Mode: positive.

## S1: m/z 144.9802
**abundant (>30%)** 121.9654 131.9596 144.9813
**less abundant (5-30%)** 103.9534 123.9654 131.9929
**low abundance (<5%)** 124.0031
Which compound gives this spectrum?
Likely inorganic or metal-containing ion. Retention 562 s.

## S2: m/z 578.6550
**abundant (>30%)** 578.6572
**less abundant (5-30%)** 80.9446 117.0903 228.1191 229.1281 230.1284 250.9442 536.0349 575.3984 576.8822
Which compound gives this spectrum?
Tentative composition C40H84N+. A better scan would help confirm this. Retention 561 s.

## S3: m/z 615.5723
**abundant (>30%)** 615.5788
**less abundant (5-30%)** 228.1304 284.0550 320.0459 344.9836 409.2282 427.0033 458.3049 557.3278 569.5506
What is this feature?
Tentative composition C38H76N2NaO2+. This ion alone may not settle the call. Much of the strong signal is not assigned to this ion. Retention 565 s.

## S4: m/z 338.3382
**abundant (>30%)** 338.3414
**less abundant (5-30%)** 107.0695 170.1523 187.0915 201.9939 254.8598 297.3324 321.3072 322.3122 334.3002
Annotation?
Tentative composition C22H44NO+. A better scan would help confirm this. Much of the strong signal is not assigned to this ion. Retention 564 s.

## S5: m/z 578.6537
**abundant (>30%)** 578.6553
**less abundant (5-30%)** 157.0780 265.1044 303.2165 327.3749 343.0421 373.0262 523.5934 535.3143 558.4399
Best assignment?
Tentative composition C40H84N+. A better scan would help confirm this. Retention 564 s.

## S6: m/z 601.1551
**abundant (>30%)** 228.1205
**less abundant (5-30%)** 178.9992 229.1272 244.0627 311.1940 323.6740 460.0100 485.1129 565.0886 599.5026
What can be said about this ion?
No annotation. Retention 561 s.

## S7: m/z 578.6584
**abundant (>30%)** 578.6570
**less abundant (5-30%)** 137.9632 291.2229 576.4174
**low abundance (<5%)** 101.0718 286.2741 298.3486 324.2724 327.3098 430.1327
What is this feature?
Tentative composition C40H84N+. A better scan would help confirm this. Retention 562 s.

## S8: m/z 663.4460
**abundant (>30%)** 383.1359 [C22H24O4P+] 439.2024 [C26H32O4P+] 495.2670 [C30H40O4P+] 551.3197 552.3245 607.3904 [C38H56O4P+ (loss of C4H8)] 663.4462 [precursor]
**less abundant (5-30%)** 327.0798 440.2033 496.2691
Annotation?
[M+H]+ of C42H63O4P, probably Tris(2,4-di-tert-butylphenyl)phosphate, CC(C)(C)c1ccc(OP(=O)(Oc2ccc(C(C)(C)C)cc2C(C)(C)C)Oc2ccc(C(C)(C)C)cc2C(C)(C)C)c(C(C)(C)C)c1. Retention 569 s.
Structure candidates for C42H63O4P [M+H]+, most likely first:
- Tris(2,4-di-tert-butylphenyl)phosphate, CC(C)(C)c1ccc(OP(=O)(Oc2ccc(C(C)(C)C)cc2C(C)(C)C)Oc2ccc(C(C)(C)C)cc2C(C)(C)C)c(C(C)(C)C)c1, p=79%
- none of these, p=21%

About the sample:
Sample origin: Homo sapiens
MS platform: maXis
Preparation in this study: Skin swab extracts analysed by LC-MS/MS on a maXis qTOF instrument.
Sample metadata: material: skin swab extract
Study: skin swabs
